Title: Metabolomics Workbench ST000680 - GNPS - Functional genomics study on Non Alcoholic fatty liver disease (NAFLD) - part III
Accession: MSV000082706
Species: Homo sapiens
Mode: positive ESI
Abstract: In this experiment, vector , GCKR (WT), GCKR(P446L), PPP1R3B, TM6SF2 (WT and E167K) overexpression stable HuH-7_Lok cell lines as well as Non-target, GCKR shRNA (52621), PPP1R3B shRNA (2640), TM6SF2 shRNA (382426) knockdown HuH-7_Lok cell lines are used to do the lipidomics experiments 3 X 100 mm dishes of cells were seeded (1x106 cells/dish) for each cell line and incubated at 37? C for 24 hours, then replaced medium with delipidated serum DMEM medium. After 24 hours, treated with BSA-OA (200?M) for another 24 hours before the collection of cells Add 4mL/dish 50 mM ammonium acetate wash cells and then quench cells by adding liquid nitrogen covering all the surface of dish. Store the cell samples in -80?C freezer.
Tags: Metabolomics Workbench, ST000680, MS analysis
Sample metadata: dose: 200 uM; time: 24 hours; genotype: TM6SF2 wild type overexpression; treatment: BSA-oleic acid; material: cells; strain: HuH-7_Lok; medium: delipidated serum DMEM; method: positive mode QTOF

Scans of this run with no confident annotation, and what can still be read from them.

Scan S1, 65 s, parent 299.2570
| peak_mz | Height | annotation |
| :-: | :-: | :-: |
| 55.0600 | 7 |  |
| 130.9380 | 22 |  |
| 133.1035 | 5 |  |
| 149.1324 | 6 | C11H17+ |
| 179.1487 | 5 |  |
| 181.1653 | 5 |  |
| 186.9985 | 29 |  |
| 198.1084 | 6 |  |
| 207.1777 | 5 |  |
| 221.2234 | 9 |  |
| 243.0599 | 13 |  |
| 245.2356 | 12 |  |
| 257.9630 | 5 |  |
| 263.2379 | 23 | C18H31O+ (loss of 2 H2O) |
| 281.2465 | 100 | C18H33O2+ (loss of H2O) |
| 299.2603 | 31 | C18H35O3+ (precursor) |
Call: Ion C18H35O3+, likely [M+H]+ of C18H34O3; structure open. This scan alone may not settle the call. Confidence 0.83.
Chance of each structure for C18H34O3 [M+H]+: FA 18:1+1O, CCCCCCCCC1OC1CCCCCCCC(=O)O: 0.35 | 12-Oxooctadecanoic acid, CCCCCCC(=O)CCCCCCCCCCC(=O)O: 0.04 | something else: 0.61

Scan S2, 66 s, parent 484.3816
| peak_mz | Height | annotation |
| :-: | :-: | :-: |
| 88.1128 | 6 |  |
| 89.0619 | 5 |  |
| 133.0833 | 7 |  |
| 141.1656 | 2 |  |
| 177.1131 | 2 | C8H17O4+ |
| 273.2423 | 3 |  |
| 327.2043 | 18 |  |
| 355.0532 | 2 |  |
| 467.3548 | 37 | C24H51O8+ (loss of NH3) |
| 484.3822 | 100 | C24H54NO8+ (precursor) |
Call: Ion C24H54NO8+, likely [M+NH4]+ of C24H50O8; structure open. This scan alone may not settle the call. Confidence 0.75.
Chance of each structure for C24H50O8 [M+NH4]+: CCCCCCCCCCOCCOCCOCCOCCOCCOCCOCCO: 0.43 | something else: 0.57

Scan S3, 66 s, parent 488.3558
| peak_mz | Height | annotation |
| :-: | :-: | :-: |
| 121.0647 | 3 | C8H9O+ |
| 133.0859 | 4 |  |
| 165.0903 | 4 | C10H13O2+ |
| 177.1127 | 2 |  |
| 209.1179 | 2 | C12H17O3+ |
| 233.1900 | 4 | C16H25O+ (piece *CCOc1ccc(C(C)(C)CC(C)(C)C)cc1) |
| 277.2153 | 8 |  |
| 359.2063 | 22 | C18H31O7+ (piece *c1ccc(OCCOCCOCCOCCOCCOCCO)cc1) |
| 415.2102 | 3 |  |
| 471.3284 | 56 | C26H47O7+ (loss of NH3) |
| 488.3560 | 100 | C26H50NO7+ (precursor) |
Call: [M+NH4]+ of C26H46O7, probably CC(C)(C)CC(C)(C)c1ccc(OCCOCCOCCOCCOCCOCCO)cc1. Class: Benzene and substituted derivatives. Confidence 0.78.
Chance of each structure for C26H46O7 [M+NH4]+: CC(C)(C)CC(C)(C)c1ccc(OCCOCCOCCOCCOCCOCCO)cc1: 0.78 | something else: 0.22

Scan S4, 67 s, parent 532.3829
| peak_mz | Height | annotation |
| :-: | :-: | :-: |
| 89.0597 | 2 |  |
| 121.0631 | 2 |  |
| 133.0850 | 3 |  |
| 165.0903 | 2 | C10H13O2+ |
| 177.1097 | 2 |  |
| 209.1172 | 2 | C12H17O3+ |
| 233.1887 | 4 | C16H25O+ (piece *CCOc1ccc(C(C)(C)CC(C)(C)C)cc1) |
| 277.2137 | 6 |  |
| 321.2415 | 2 |  |
| 403.2331 | 12 | C20H35O8+ (piece *c1ccc(OCCOCCOCCOCCOCCOCCOCCO)cc1) |
| 473.2079 | 3 |  |
| 515.3544 | 40 | C28H51O8+ (loss of NH3) |
| 532.3820 | 100 | C28H54NO8+ (precursor) |
Call: [M+NH4]+ of C28H50O8, probably CC(C)(C)CC(C)(C)c1ccc(OCCOCCOCCOCCOCCOCCOCCO)cc1. Class: Benzene and substituted derivatives. Confidence 0.75.
Chance of each structure for C28H50O8 [M+NH4]+: CC(C)(C)CC(C)(C)c1ccc(OCCOCCOCCOCCOCCOCCOCCO)cc1: 0.75 | CCCCCC(C)(C)c1ccc(OCCOCCOCCOCCOCCOCCOCCO)cc1: 0.04 | something else: 0.21

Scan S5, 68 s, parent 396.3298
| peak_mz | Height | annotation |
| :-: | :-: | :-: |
| 89.0609 | 8 | C4H9O2+ |
| 133.0861 | 14 | C6H13O3+ |
| 239.1472 | 32 | C10H23O6+ |
| 379.3035 | 100 | C20H43O6+ (loss of NH3) |
| 396.3290 | 70 | C20H46NO6+ (precursor) |
Call: [M+NH4]+ of C20H42O6; a weak lead is 2-[2-[2-[2-(2-decoxyethoxy)ethoxy]ethoxy]ethoxy]ethanol, CCCCCCCCCCOCCOCCOCCOCCOCCO or something close to it. Class: Organooxygen compounds. Confidence 0.51.
Chance of each structure for C20H42O6 [M+NH4]+: 2-[2-[2-[2-(2-decoxyethoxy)ethoxy]ethoxy]ethoxy]ethanol, CCCCCCCCCCOCCOCCOCCOCCOCCO: 0.35 | CC(C)CCCCCCCOCCOCCOCCOCCOCCO: 0.11 | CCCCCCC(C)CCOCCOCCOCCOCCOCCO: 0.05 | CCCCC(C)CCCCOCCOCCOCCOCCOCCO: 0.05 | CCCCCCCC(C)COCCOCCOCCOCCOCCO: 0.05 | something else: 0.39

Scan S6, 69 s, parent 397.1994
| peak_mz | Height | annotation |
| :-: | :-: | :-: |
| 101.0237 | 3 | C4H5O3+ |
| 107.0856 | 9 | C8H11+ |
| 119.0847 | 16 | C9H11+ |
| 129.0542 | 3 | C6H9O3+ |
| 133.0642 | 12 | C9H9O+ |
| 133.1020 | 2 | C10H13+ |
| 135.0800 | 27 | C9H11O+ |
| 145.0999 | 3 | C11H13+ |
| 149.0950 | 4 | C10H13O+ |
| 157.1001 | 3 | C12H13+ |
| 171.1164 | 3 | C13H15+ |
| 173.0962 | 2 | C12H13O+ |
| 199.1100 | 5 | C14H15O+ |
| 207.1008 | 26 | C12H15O3+ |
| 217.1206 | 3 | C14H17O2+ |
| 263.1265 | 29 | C15H19O4+ |
| 380.3078 | 3 |  |
| 397.2009 | 100 | C24H29O5+ (precursor) |
Call: Tentative composition C24H29O5+. Confidence 0.58.
Chance of each structure for C24H30O6 [M+H-H2O]+: Dimethyldibenzylidene sorbitol, Cc1ccc(C2OC3COC(c4ccc(C)c(C)c4)OC3C(C(O)CO)O2)cc1C: 0.10 | Cc1cc(C)cc(C2OC3COC(c4cc(C)cc(C)c4)OC3C(C(O)CO)O2)c1: 0.03 | something else: 0.87

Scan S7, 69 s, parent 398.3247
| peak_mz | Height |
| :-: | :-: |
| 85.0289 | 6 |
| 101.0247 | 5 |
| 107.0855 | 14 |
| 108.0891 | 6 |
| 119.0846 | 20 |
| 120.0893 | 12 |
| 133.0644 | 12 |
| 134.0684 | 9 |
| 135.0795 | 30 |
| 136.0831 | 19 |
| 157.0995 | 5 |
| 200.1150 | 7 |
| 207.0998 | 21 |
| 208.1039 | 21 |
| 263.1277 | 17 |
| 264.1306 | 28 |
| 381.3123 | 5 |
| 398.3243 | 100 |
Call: Tentative composition C23H44NO4+.

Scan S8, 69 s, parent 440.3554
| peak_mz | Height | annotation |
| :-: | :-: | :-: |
| 89.0583 | 4 |  |
| 133.0860 | 13 | C6H13O3+ |
| 177.1122 | 5 | C8H17O4+ |
| 221.1367 | 3 | C10H21O5+ |
| 283.1747 | 27 | C12H27O7+ |
| 423.3297 | 71 | C22H47O7+ (loss of NH3) |
| 440.3586 | 100 | C22H50NO7+ (precursor) |
Call: [M+NH4]+ of C22H46O7; a weak lead is CCCCCCCCCCOCCOCCOCCOCCOCCOCCO or something close to it. Class: Organooxygen compounds. Confidence 0.60.
Chance of each structure for C22H46O7 [M+NH4]+: CCCCCCCCCCOCCOCCOCCOCCOCCOCCO: 0.60 | CC(C)CCCCCCCOCCOCCOCCOCCOCCOCCO: 0.05 | CCCCCC(CCC)COCCOCCOCCOCCOCCOCCO: 0.03 | something else: 0.32

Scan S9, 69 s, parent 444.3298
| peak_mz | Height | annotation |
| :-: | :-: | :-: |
| 89.0600 | 3 |  |
| 121.0647 | 6 | C8H9O+ |
| 133.0854 | 6 |  |
| 165.0904 | 7 | C10H13O2+ |
| 209.1175 | 5 | C12H17O3+ |
| 233.1899 | 4 | C16H25O+ (piece *CCOc1ccc(C(C)(C)CC(C)(C)C)cc1) |
| 277.2157 | 8 |  |
| 315.1777 | 53 | C16H27O6+ (piece *c1ccc(OCCOCCOCCOCCOCCO)cc1) |
| 427.3045 | 78 | C24H43O6+ (loss of NH3) |
| 444.3315 | 100 | C24H46NO6+ (precursor) |
Call: [M+NH4]+ of C24H42O6, probably CC(C)(C)CC(C)(C)c1ccc(OCCOCCOCCOCCOCCO)cc1. Class: Benzene and substituted derivatives. Confidence 0.74.
Chance of each structure for C24H42O6 [M+NH4]+: CC(C)(C)CC(C)(C)c1ccc(OCCOCCOCCOCCOCCO)cc1: 0.74 | CCCCCC(C)(C)c1ccc(OCCOCCOCCOCCOCCO)cc1: 0.05 | something else: 0.21

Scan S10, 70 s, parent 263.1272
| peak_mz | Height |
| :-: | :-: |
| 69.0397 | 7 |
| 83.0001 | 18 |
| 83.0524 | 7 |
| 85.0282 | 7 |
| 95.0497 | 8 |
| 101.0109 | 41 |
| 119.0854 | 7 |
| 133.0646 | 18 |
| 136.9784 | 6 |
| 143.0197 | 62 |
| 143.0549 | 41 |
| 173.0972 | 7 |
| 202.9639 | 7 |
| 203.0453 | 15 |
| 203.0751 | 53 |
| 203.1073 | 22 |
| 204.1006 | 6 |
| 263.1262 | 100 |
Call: Tentative composition C15H19O4+. This scan alone may not settle the call.

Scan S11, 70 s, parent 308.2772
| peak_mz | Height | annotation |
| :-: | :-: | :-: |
| 85.1023 | 5 | C6H13+ |
| 89.0605 | 21 |  |
| 133.0851 | 9 |  |
| 151.0959 | 81 | C6H15O4+ |
| 291.2531 | 100 | C16H35O4+ (loss of NH3) |
| 308.2790 | 34 | C16H38NO4+ (precursor) |
Call: Tentative composition C16H38NO4+. Confidence 0.69.
Chance of each structure for C16H34O4 [M+NH4]+: 2-[2-(2-decoxyethoxy)ethoxy]ethanol, CCCCCCCCCCOCCOCCOCCO: 0.20 | 2-[2-[2-(3-methylnonoxy)ethoxy]ethoxy]ethanol, CCCCCCC(C)CCOCCOCCOCCO: 0.04 | 2-[2-[2-(8-methylnonoxy)ethoxy]ethoxy]ethanol, CC(C)CCCCCCCOCCOCCOCCO: 0.04 | 2-[2-[2-(2-methylnonoxy)ethoxy]ethoxy]ethanol, CCCCCCCC(C)COCCOCCOCCO: 0.03 | something else: 0.69

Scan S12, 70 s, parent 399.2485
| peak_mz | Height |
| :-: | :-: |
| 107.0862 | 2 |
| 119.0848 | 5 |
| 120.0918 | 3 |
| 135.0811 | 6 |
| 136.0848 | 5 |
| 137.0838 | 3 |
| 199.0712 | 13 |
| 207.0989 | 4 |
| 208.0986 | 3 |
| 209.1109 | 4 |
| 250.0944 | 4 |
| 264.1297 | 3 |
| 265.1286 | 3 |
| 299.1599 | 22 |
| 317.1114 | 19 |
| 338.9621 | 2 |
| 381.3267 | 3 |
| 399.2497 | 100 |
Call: [M+H]+ of C18H39O7P, probably Tri(butoxyethyl)phosphate, CCCCOCCOP(=O)(OCCOCCCC)OCCOCCCC.

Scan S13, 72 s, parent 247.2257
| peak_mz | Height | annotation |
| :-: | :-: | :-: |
| 57.0698 | 16 | C4H9+ |
| 59.0585 | 7 |  |
| 71.0852 | 11 | C5H11+ |
| 79.0532 | 6 | C6H7+ |
| 85.1030 | 6 |  |
| 89.0599 | 23 |  |
| 104.9923 | 20 |  |
| 107.0696 | 100 | C4H11O3+ |
| 109.0996 | 10 |  |
| 136.0684 | 15 |  |
| 173.1027 | 8 |  |
| 188.0914 | 9 |  |
| 189.1741 | 4 |  |
| 191.1067 | 13 |  |
| 247.2245 | 63 | C14H31O3+ (precursor) |
Call: Ion C14H31O3+, likely [M+H]+ of C14H30O3; structure open. Confidence 0.88.
Chance of each structure for C14H30O3 [M+H]+: 2-(2-decoxyethoxy)ethanol, CCCCCCCCCCOCCOCCO: 0.13 | 2-[2-(2-methylnonoxy)ethoxy]ethanol, CCCCCCCC(C)COCCOCCO: 0.09 | 2-[2-(3-methylnonoxy)ethoxy]ethanol, CCCCCCC(C)CCOCCOCCO: 0.07 | 2-(2-decan-3-yloxyethoxy)ethanol, CCCCCCCC(CC)OCCOCCO: 0.04 | something else: 0.67

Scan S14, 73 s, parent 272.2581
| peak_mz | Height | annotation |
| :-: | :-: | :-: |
| 57.0753 | 2 |  |
| 69.0709 | 2 | C5H9+ |
| 87.0451 | 8 | C4H7O2+ |
| 95.0811 | 2 |  |
| 99.0790 | 2 |  |
| 121.1034 | 3 |  |
| 195.1285 | 2 |  |
| 212.2367 | 44 | C14H30N+ (loss of C2H4O2) |
| 219.2088 | 6 |  |
| 224.2281 | 3 |  |
| 230.2498 | 4 |  |
| 237.2175 | 4 |  |
| 254.2464 | 44 | C16H32NO+ (loss of H2O) |
| 255.1278 | 2 |  |
| 255.1596 | 4 |  |
| 255.1866 | 5 |  |
| 255.2297 | 23 | C16H31O2+ (loss of NH3) |
| 272.2589 | 100 | C16H34NO2+ (precursor) |
Call: Ion C16H34NO2+, likely [M+H]+ of C16H33NO2; structure open. This scan alone may not settle the call. Confidence 0.87.

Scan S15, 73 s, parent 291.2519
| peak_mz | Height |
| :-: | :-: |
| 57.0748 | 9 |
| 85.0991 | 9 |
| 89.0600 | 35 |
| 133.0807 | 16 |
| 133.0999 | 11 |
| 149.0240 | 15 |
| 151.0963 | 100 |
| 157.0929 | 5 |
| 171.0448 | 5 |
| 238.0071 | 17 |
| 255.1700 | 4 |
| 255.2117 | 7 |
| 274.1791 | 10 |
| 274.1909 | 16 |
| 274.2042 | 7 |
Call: Low-mass fragments fit 89.0600 C4H9O2+. Candidate ion formulas, none certain: C16H35O4+ (score 0.42, explains 39%).

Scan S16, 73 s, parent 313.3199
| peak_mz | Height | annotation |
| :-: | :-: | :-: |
| 57.0732 | 1 |  |
| 60.0468 | 2 |  |
| 71.0879 | 1 |  |
| 91.0559 | 2 |  |
| 142.1591 | 17 | C9H20N+ |
| 149.0237 | 3 |  |
| 172.1691 | 29 | C10H22NO+ |
| 184.1687 | 1 | C11H22NO+ |
| 313.3206 | 100 | C19H41N2O+ (precursor) |
Call: Ion C19H41N2O+, likely [M+H]+ of C19H40N2O; structure open. Class: Carboxylic acids and derivatives. Confidence 0.87.

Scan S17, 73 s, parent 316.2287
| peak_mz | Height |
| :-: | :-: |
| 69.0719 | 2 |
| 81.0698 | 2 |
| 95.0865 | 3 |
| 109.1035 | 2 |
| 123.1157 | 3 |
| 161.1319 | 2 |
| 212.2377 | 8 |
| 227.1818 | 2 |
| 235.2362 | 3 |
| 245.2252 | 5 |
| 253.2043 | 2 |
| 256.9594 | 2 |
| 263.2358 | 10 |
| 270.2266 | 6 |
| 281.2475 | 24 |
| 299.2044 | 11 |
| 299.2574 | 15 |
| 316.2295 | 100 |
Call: Tentative composition C17H34NO2S+.

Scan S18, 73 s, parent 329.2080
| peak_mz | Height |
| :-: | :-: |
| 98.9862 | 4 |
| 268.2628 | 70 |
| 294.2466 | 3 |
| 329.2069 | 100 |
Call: Tentative composition C16H34KO4+. Another ion of the same compound would help confirm this.

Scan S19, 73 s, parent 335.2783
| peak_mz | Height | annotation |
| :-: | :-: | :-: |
| 57.0719 | 5 |  |
| 85.1063 | 4 |  |
| 88.1148 | 6 |  |
| 89.0608 | 15 |  |
| 133.0808 | 7 |  |
| 149.0211 | 11 |  |
| 175.1038 | 6 |  |
| 177.1171 | 22 |  |
| 195.1228 | 100 | C8H19O5+ |
| 224.1187 | 9 |  |
| 251.1497 | 7 |  |
| 252.1504 | 10 |  |
| 256.9679 | 30 |  |
| 316.9064 | 8 |  |
| 317.2922 | 13 |  |
Call: Ion C18H39O5+, likely [M+H]+ of C18H38O5; structure open. Confidence 0.74.
Chance of each structure for C18H38O5 [M+H]+: 2-[2-[2-(2-decoxyethoxy)ethoxy]ethoxy]ethanol, CCCCCCCCCCOCCOCCOCCOCCO: 0.29 | 2-[2-[2-(2-decan-4-yloxyethoxy)ethoxy]ethoxy]ethanol, CCCCCCC(CCC)OCCOCCOCCOCCO: 0.13 | 2-[2-[2-[2-(3-methylnonoxy)ethoxy]ethoxy]ethoxy]ethanol, CCCCCCC(C)CCOCCOCCOCCOCCO: 0.05 | 2-[2-[2-(2-decan-5-yloxyethoxy)ethoxy]ethoxy]ethanol, CCCCCC(CCCC)OCCOCCOCCOCCO: 0.04 | 2-[2-[2-[2-(2-methylnonoxy)ethoxy]ethoxy]ethoxy]ethanol, CCCCCCCC(C)COCCOCCOCCOCCO: 0.03 | something else: 0.46

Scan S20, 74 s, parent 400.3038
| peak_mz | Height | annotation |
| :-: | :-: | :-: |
| 89.0606 | 5 |  |
| 121.0640 | 13 | C8H9O+ |
| 133.0849 | 5 |  |
| 165.0903 | 12 | C10H13O2+ |
| 209.1151 | 5 |  |
| 233.1897 | 4 |  |
| 249.1135 | 8 |  |
| 271.1527 | 84 | C14H23O5+ |
| 277.2204 | 5 |  |
| 383.2758 | 100 |  |
| 400.3044 | 78 | C22H42NO5+ (precursor) |
Call: The ion is C22H42NO5+. This scan alone may not settle the call. Confidence 0.96.

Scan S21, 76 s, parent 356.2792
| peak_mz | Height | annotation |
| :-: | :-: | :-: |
| 57.0737 | 5 |  |
| 89.0609 | 5 |  |
| 121.0648 | 15 | C8H9O+ |
| 133.0833 | 5 |  |
| 165.0885 | 15 |  |
| 227.0443 | 4 |  |
| 227.1271 | 100 | C12H19O4+ |
| 267.2663 | 5 | C18H35O+ (loss of C2H3NO3) |
| 339.2501 | 17 | C20H35O4+ (loss of NH3) |
| 339.2784 | 7 |  |
| 339.3049 | 6 |  |
| 356.2802 | 71 | C20H38NO4+ (precursor) |
Call: The ion is C20H38NO4+. This scan alone may not settle the call. Confidence 0.91.

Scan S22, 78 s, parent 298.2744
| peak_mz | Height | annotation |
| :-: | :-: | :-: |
| 149.0223 | 5 |  |
| 150.0267 | 10 |  |
| 151.0284 | 10 |  |
| 250.2494 | 6 |  |
| 256.9627 | 13 |  |
| 262.2508 | 7 | C18H32N+ (loss of 2 H2O) |
| 263.2355 | 4 | C18H31O+ (loss of H2O + NH3) |
| 280.2621 | 100 | C18H34NO+ (loss of H2O) |
| 281.2490 | 4 | C18H33O2+ (loss of NH3) |
| 298.2728 | 36 | C18H36NO2+ (precursor) |
Call: Ion C18H36NO2+, likely [M+H]+ of C18H35NO2; structure open. Confidence 0.95.

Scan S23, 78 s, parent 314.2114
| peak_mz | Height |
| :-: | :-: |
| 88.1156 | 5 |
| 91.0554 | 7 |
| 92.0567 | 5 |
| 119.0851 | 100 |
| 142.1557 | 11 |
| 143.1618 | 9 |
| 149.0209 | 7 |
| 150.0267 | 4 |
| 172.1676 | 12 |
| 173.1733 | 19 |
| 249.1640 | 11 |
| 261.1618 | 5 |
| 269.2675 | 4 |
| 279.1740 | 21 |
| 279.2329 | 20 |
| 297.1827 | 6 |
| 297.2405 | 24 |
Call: Mass differences fit H2O + NH3 to 279.1740. Candidate ion formulas, none certain: C20H28NO2+ (score 0.72, explains 41%). The first would be C20H27NO2 as [M+H]+. If C20H28NO2+: fragments: 297.1827 C20H25O2+, 279.1740 C20H23O+, 261.1618 C20H21+, 249.1640 C19H21+, 119.0851 C9H11+, 91.0554 C7H7+.

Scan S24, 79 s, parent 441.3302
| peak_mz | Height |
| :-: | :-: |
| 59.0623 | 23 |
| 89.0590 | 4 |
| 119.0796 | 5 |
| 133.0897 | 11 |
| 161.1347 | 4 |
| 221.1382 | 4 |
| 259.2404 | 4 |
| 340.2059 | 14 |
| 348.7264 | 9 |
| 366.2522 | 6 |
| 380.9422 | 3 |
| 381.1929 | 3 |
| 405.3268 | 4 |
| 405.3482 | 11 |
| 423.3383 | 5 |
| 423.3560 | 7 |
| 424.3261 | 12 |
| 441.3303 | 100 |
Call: Tentative composition C24H45N2O5+. Another ion of the same compound would help confirm this.

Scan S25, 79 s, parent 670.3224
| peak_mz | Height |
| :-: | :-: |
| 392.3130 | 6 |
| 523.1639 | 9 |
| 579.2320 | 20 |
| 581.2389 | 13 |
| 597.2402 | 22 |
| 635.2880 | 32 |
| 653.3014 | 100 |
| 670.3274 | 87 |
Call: Mass differences fit NH3 to 653.3014, H2O + NH3 to 635.2880.
